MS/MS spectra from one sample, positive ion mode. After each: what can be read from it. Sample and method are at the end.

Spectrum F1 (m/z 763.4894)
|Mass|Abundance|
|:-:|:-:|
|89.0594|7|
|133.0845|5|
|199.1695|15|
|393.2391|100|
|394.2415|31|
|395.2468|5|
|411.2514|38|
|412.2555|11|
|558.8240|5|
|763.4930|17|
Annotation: Ion formula probably C48H68NaO6+. Confidence 0.64. It comes off at 5.6 min.

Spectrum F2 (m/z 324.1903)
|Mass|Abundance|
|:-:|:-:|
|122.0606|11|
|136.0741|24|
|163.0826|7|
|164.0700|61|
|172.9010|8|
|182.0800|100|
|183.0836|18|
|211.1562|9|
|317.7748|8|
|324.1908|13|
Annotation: Ion formula probably C16H26N3O4+. A better scan would help confirm this. Confidence 0.73. It comes off at 1.9 min.

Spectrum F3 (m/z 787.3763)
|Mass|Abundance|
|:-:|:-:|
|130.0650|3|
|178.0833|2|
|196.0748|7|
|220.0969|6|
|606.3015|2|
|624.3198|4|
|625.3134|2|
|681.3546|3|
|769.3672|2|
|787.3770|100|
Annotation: Losses from the precursor: H2O to 769.3672. Ion formula probably C40H51N8O9+. Confidence 0.58. It comes off at 3.6 min.
Possible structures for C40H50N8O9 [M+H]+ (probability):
  Kasumigamide, NC(N)=NCCCC(NC(=O)CC(O)C(Cc1c[nH]c2ccccc12)NC(=O)CCNC(=O)C(O)Cc1ccccc1)C(=O)NC(C(=O)O)C(O)c1ccccc1 29%
  other 71%

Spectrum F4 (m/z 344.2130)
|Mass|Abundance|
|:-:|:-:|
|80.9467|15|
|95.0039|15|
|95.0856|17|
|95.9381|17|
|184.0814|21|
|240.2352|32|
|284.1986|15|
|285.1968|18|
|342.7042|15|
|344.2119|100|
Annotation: Low-mass fragments fit 95.0856 C7H11+. No confident formula. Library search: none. It comes off at 4.8 min.

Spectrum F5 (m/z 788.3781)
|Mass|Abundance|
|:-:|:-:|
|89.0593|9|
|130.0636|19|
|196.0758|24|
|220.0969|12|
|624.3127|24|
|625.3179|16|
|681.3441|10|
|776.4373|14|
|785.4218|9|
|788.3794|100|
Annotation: Ion formula probably C40H51N8O9+. What was isolated is the M+1 isotope of that ion. Confidence 0.69. It comes off at 3.6 min.

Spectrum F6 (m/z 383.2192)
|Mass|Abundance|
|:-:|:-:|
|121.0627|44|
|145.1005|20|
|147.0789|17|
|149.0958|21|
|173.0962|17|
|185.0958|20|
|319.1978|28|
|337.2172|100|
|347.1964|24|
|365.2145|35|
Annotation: Losses from the precursor: 2 H2O to 347.1964. Composition C24H31O4+; not identified further. A better scan would help confirm this. It comes off at 4.5 min.

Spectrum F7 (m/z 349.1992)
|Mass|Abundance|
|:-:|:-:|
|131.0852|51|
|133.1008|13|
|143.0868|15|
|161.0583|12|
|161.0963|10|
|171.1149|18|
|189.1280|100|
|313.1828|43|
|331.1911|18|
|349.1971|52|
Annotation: Low-mass fragments fit 133.1008 C10H13+, 131.0852 C10H11+. No confident formula. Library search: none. It comes off at 3.2 min.

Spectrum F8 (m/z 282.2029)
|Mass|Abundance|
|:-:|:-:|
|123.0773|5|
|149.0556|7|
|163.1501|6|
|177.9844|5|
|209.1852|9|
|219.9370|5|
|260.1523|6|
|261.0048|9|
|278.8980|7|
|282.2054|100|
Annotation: Ion formula probably C14H29NNaO3+. This ion alone may not settle the call. It comes off at 4.6 min.

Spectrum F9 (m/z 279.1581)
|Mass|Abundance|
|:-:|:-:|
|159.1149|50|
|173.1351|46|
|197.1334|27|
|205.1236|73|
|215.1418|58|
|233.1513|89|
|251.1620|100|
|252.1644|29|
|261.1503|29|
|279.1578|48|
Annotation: Losses from the precursor: CO to 251.1620, CH2O2 to 233.1513, CH2O2 + H2O to 215.1418. Ion formula probably C16H23O4+. This ion alone may not settle the call. It comes off at 3.4 min.

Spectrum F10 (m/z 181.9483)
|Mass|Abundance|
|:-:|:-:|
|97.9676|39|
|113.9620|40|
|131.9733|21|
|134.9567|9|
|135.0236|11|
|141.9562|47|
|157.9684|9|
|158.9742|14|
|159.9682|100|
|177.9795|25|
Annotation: Reads as inorganic or metal-containing ion. Confidence 0.80. It comes off at 1.0 min.

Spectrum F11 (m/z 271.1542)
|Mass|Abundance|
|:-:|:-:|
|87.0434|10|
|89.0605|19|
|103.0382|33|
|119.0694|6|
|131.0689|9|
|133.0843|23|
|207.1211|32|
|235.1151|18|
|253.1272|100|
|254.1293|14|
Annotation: Low-mass fragments fit 103.0382 C4H7O3+, 89.0605 C4H9O2+, 87.0434 C4H7O2+. Commonly read as 89.0605 (polyethylene glycol unit), though other structures fit. No confident formula. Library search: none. It comes off at 1.8 min.

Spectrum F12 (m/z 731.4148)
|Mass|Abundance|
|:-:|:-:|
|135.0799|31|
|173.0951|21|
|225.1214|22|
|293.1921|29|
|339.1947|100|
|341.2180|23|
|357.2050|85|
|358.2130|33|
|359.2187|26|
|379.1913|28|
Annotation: Ion formula probably C44H59O9+. This ion alone may not settle the call. Confidence 0.69. It comes off at 4.1 min.

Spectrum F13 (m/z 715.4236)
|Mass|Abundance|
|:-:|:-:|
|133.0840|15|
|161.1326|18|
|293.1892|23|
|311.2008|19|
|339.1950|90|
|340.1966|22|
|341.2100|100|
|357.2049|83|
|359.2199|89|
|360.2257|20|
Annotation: Low-mass fragments fit 161.1326 C12H17+. No confident formula. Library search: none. It comes off at 4.1 min.

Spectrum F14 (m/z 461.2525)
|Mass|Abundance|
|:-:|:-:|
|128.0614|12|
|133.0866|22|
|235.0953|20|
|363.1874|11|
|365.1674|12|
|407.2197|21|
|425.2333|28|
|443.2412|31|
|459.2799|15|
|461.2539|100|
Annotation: Losses from the precursor: H2O to 443.2412, 3 H2O to 407.2197. Ion formula probably C26H37O7+. It comes off at 4.2 min.

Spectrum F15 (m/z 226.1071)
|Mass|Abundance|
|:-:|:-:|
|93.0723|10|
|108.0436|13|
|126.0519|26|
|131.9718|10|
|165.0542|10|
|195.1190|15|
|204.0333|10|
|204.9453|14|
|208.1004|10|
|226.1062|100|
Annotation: Ion formula probably C11H16NO4+. It comes off at 0.5 min.

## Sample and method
Organism or sample type: Homo sapiens
Mass spectrometer: maXis
Study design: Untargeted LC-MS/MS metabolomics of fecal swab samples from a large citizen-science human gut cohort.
Sample metadata: material: feces; clinical group: healthy; extract: 90% ethanol, resuspended in 50% methanol
Project: AmericanGut3K dataset
Tags: Fecal
MassIVE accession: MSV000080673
